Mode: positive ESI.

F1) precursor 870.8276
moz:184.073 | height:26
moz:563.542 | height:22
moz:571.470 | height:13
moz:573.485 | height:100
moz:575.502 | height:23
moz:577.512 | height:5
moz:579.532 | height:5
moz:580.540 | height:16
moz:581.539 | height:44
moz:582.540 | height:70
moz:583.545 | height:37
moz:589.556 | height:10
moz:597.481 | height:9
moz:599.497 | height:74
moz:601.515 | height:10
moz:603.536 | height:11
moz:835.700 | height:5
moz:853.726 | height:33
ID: Best ion formula, uncertain: C57H108NO4+. This scan alone may not settle the call. RT 11.0 min.

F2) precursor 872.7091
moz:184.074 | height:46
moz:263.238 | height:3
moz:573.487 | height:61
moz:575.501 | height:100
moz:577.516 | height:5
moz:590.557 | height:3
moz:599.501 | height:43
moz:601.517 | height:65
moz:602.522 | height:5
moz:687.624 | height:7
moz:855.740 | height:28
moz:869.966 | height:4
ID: A weak lead: PC 42:1, C50H98NO8P, [M+H]+. Another ion of the same compound would help confirm this. Confidence 0.53. RT 11.0 min.
Peaks:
m/z 575.501 C37H67O4+
m/z 184.074 C5H15NO4P+

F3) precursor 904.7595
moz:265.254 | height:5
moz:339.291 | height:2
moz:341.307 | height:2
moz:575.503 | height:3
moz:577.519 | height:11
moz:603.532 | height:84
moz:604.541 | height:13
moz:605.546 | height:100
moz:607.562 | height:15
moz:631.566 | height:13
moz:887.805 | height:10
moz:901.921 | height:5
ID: Best ion formula, uncertain: C53H103NNaO8+. Another ion of the same compound would help confirm this. Confidence 0.58. RT 11.0 min.
Peaks:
m/z 607.562 C37H76NaO4+
m/z 605.546 C37H74NaO4+
m/z 603.532 C37H72NaO4+
m/z 265.254 C18H33O+

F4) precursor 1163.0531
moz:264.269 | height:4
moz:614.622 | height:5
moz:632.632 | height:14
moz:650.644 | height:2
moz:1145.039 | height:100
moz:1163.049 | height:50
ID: Ion C72H140NO9+, likely [M+H]+ of C72H139NO9; structure open. Confidence 0.85. RT 11.0 min.
Structure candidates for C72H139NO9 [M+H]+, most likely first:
CCCCCCCCCCCCCC=CC(O)C(COC1OC(CO)C(O)C(O)C1OC(=O)CCCCCCCCCCCCCCCCCCCCCCC)NC(=O)CCCCCCCCCCCCCCCCCCCCCCC (in silico) (17%)
something else (83%)
Peaks:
m/z 1163.049 C72H140NO9+ precursor
m/z 1145.039 C72H138NO8+ (H2O lost)

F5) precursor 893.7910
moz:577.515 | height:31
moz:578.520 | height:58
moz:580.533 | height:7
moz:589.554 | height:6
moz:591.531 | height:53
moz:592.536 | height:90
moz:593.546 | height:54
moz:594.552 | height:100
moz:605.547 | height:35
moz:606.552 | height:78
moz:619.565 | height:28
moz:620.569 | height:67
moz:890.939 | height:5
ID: Composition C57H106NaO5+; not identified further. Another ion of the same compound would help confirm this. RT 11.1 min.

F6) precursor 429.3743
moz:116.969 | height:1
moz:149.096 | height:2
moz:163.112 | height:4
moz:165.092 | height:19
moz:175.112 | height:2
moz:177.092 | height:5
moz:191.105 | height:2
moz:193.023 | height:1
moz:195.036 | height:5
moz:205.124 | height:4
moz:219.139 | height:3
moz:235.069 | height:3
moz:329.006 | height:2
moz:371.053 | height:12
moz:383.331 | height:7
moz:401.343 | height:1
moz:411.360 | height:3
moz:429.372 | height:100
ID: Ion C29H49O2+, likely [M+H]+ of C29H48O2; structure open. Confidence 0.81. RT 11.2 min.
Structure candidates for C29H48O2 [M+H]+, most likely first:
Cc1c(C)c2c(c(C)c1O)CCC(C)(C=CCC(C)CCCC(C)CCCC(C)C)O2 (25%)
C=C(C)C(CCC(C)CCCC(C)C)CCC1(C)CCc2c(C)c(O)c(C)c(C)c2O1 (3%)
something else (72%)
Peaks:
m/z 429.372 C29H49O2+ precursor
m/z 401.343 C27H45O2+ (C2H4 lost)
m/z 383.331 C27H43O+ (C2H6O lost)
m/z 219.139 C14H19O2+
m/z 205.124 C13H17O2+
m/z 177.092 C11H13O2+
m/z 175.112 C12H15O+
m/z 165.092 C10H13O2+
m/z 163.112 C11H15O+
m/z 149.096 C10H13O+

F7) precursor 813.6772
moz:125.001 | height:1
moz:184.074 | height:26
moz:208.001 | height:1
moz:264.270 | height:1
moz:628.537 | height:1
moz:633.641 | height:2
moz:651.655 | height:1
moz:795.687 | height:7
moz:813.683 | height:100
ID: A weak lead: SM 42:2;O2, C47H93N2O6P, [M+H]+. Confidence 0.59. RT 11.2 min.
Peaks:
m/z 813.683 C47H94N2O6P+ precursor
m/z 184.074 C5H15NO4P+

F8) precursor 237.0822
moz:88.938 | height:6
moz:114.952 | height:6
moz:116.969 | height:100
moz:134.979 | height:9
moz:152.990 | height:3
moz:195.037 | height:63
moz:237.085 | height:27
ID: Likely calcium adduct ion: CaC8H21O3S+. Confidence 0.93. RT 11.3 min.

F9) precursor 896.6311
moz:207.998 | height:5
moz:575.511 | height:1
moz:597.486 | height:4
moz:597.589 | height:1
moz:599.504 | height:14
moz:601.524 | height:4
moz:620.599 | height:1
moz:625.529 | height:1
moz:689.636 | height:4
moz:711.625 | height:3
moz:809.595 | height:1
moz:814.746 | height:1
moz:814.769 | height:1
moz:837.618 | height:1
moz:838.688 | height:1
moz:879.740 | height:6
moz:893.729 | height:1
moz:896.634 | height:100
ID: A weak lead: PS 42:1, C48H92NO10P, [M+Na]+. Confidence 0.58. RT 11.4 min.
Peaks:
m/z 896.634 C48H92NNaO10P+ precursor
m/z 625.529 C36H75NaO4P+
m/z 601.524 C39H69O4+
m/z 207.998 C3H8NNaO6P+

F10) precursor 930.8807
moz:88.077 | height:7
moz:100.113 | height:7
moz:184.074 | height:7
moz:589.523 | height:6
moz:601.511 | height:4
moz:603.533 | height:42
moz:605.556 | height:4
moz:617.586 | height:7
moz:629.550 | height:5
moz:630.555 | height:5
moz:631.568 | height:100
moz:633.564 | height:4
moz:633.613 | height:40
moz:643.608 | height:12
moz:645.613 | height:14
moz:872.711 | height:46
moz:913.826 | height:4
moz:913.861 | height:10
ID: Best ion formula, uncertain: C60H116NO5+. RT 11.4 min.
Peaks:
m/z 913.861 C60H113O5+ (NH3 lost)
m/z 643.608 C43H79O3+
m/z 631.568 C41H75O4+
m/z 617.586 C41H77O3+
m/z 603.533 C39H71O4+
m/z 589.523 C38H69O4+

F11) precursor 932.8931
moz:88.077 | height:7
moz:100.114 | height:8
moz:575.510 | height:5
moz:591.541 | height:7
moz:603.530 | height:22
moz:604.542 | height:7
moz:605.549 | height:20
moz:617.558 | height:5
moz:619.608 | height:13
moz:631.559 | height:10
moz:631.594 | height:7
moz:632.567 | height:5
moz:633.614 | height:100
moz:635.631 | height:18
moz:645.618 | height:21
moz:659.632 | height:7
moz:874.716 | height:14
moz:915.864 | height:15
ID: Best ion formula, uncertain: C60H118NO5+. This scan alone may not settle the call. RT 11.7 min.

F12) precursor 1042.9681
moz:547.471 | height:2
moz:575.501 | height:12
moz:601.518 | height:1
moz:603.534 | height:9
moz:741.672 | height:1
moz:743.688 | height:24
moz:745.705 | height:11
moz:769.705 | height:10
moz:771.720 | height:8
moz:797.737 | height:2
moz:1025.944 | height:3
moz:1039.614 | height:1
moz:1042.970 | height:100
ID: Composition C67H128NO6+; not identified further. Likely class: Glycerolipids. Confidence 0.99. RT 12.0 min.
Peaks:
m/z 1042.970 C67H128NO6+ precursor
m/z 1025.944 C67H125O6+ (NH3 lost)
m/z 797.737 C53H97O4+
m/z 771.720 C51H95O4+
m/z 769.705 C51H93O4+
m/z 745.705 C49H93O4+
m/z 603.534 C39H71O4+
m/z 601.518 C39H69O4+

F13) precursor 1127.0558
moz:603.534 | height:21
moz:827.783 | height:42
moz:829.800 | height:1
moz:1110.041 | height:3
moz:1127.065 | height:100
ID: Best ion formula, uncertain: C73H140NO6+. RT 13.2 min.
Peaks:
m/z 1127.065 C73H140NO6+ precursor
m/z 1110.041 C73H137O6+ (NH3 lost)
m/z 827.783 C55H103O4+

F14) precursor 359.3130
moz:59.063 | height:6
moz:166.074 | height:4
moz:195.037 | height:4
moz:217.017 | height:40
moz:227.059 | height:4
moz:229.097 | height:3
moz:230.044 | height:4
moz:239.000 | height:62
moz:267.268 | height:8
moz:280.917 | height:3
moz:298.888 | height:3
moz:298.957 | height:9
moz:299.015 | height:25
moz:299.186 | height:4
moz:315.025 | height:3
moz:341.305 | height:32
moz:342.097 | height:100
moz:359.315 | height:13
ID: Best ion formula, uncertain: C21H43O4+. The call may need more than this one scan. RT 13.8 min.

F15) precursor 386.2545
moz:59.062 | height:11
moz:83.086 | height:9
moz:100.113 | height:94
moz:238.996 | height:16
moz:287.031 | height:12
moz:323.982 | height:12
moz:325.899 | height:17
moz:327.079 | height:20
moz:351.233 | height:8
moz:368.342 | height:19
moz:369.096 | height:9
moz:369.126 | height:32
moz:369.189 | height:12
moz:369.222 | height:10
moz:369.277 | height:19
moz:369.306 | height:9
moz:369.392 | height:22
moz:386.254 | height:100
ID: Low-mass fragments fit 100.113 C6H14N+, 83.086 C6H11+. RT 14.0 min.

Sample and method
Source: Mus musculus
Sample: method: QTOF positive mode; treatment: high-fat diet (54% kcal lard); genotype: ob/+ heterozygote; strain: BTBR; material: sciatic nerve; time: 36 weeks of age
Study: Metabolomics Workbench ST000780 - GNPS - High fat diet and sciatic nerves functions
